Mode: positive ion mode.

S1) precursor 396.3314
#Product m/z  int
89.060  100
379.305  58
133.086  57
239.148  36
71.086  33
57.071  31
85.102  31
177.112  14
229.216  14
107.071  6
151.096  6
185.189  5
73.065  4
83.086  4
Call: Mass differences fit NH3 to 379.305. Main product ions: 379.305 C20H43O6+, 133.086 C6H13O3+, 89.060 C4H9O2+. [M+NH4]+ of C20H42O6; a weak lead is 2-[2-[2-[2-(2-decoxyethoxy)ethoxy]ethoxy]ethoxy]ethanol, CCCCCCCCCCOCCOCCOCCOCCOCCO or something close to it. Likely class: Organooxygen compounds. Collision energy 27.5.
Structure candidates for C20H42O6 [M+NH4]+, most likely first: 2-[2-[2-[2-(2-decoxyethoxy)ethoxy]ethoxy]ethoxy]ethanol, CCCCCCCCCCOCCOCCOCCOCCOCCO 0.52; CCCCC(C)CCCCOCCOCCOCCOCCOCCO 0.06; CCCCCCC(C)CCOCCOCCOCCOCCOCCO 0.05; CC(C)CCCCCCCOCCOCCOCCOCCOCCO 0.04; CCCCCC(C)CCCOCCOCCOCCOCCOCCO 0.04; not listed 0.29

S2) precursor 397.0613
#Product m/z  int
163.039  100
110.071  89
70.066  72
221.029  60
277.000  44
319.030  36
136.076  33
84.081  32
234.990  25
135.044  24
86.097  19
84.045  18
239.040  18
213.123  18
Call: Mass differences fit C6H8O6 to 221.029. Small ions: 110.071 C5H8N3+, 84.081 C5H10N+, 70.066 C4H8N+. Collision energy 27.5.

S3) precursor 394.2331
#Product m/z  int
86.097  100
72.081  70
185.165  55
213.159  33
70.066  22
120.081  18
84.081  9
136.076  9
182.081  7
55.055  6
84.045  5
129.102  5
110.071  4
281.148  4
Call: Peaks explained: 86.097 C5H12N+, 72.081 C4H10N+. [M+H]+ of C20H31N3O5; a weak lead is Leu-Val-Tyr, CC(C)CC(N)C(=O)NC(C(=O)NC(Cc1ccc(O)cc1)C(=O)O)C(C)C or something close to it. Likely class: Polypeptides. Collision energy 27.5.
Structure candidates for C20H31N3O5 [M+H]+, most likely first: Leu-Val-Tyr, CC(C)CC(N)C(=O)NC(C(=O)NC(Cc1ccc(O)cc1)C(=O)O)C(C)C 0.41; Ile-Val-Tyr, CCC(C)C(N)C(=O)NC(C(=O)NC(Cc1ccc(O)cc1)C(=O)O)C(C)C 0.12; not listed 0.47

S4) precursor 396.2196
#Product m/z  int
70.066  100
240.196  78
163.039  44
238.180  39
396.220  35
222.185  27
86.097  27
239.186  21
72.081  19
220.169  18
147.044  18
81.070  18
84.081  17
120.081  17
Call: Formula candidates: C21H34NO4S+ (95% of fragment height). Top candidate: [M+H]+ of C21H33NO4S. Assuming C21H34NO4S+: fragments: 240.196 C14H26NO2+, 70.066 C4H8N+. Collision energy 27.5.

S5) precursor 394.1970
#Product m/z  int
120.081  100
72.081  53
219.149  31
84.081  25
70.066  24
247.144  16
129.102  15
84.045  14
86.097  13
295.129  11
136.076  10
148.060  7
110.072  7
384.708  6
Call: Fragments: 219.149 C13H19N2O+, 120.081 C8H10N+, 72.081 C4H10N+. [M+H]+ of C19H27N3O6; a weak lead is Val-Phe-Glu, CC(C)C(N)C(=O)NC(Cc1ccccc1)C(=O)NC(CCC(=O)O)C(=O)O or something close to it. Collision energy 27.5.
Structure candidates for C19H27N3O6 [M+H]+, most likely first: Val-Phe-Glu, CC(C)C(N)C(=O)NC(Cc1ccccc1)C(=O)NC(CCC(=O)O)C(=O)O 0.52; not listed 0.48

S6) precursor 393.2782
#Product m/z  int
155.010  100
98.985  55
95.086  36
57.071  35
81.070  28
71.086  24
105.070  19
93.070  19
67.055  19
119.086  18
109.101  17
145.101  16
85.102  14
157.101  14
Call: Small ions: 95.086 C7H11+, 81.070 C6H9+, 57.071 C4H9+. Collision energy 27.5.

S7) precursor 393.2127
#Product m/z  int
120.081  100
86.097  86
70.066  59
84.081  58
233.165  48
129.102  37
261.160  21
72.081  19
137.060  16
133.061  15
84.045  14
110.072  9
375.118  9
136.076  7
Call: Peaks explained: 233.165 C14H21N2O+, 129.102 C6H13N2O+, 120.081 C8H10N+, 86.097 C5H12N+, 84.081 C5H10N+, 70.066 C4H8N+. [M+H]+ of C19H28N4O5; a weak lead is Leu-Phe-Asn, CC(C)CC(N)C(=O)NC(Cc1ccccc1)C(=O)NC(CC(N)=O)C(=O)O or something close to it. Likely class: Polypeptides. Collision energy 27.5.
Structure candidates for C19H28N4O5 [M+H]+, most likely first: Leu-Phe-Asn, CC(C)CC(N)C(=O)NC(Cc1ccccc1)C(=O)NC(CC(N)=O)C(=O)O 0.07; Ile-Phe-Asn, CCC(C)C(N)C(=O)NC(Cc1ccccc1)C(=O)NC(CC(N)=O)C(=O)O 0.04; not listed 0.89

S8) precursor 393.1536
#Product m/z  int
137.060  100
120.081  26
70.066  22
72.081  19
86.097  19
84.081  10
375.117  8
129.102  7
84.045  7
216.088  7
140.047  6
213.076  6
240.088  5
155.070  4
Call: Small ions: 120.081 C8H10N+, 72.081 C4H10N+, 70.066 C4H8N+. Collision energy 27.5.

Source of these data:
Species named by the depositors: Carica papaya
Acquired on: Q Exactive
Data set: Reference metabolome of Carica papaya, several tissues, redundant spectra removed
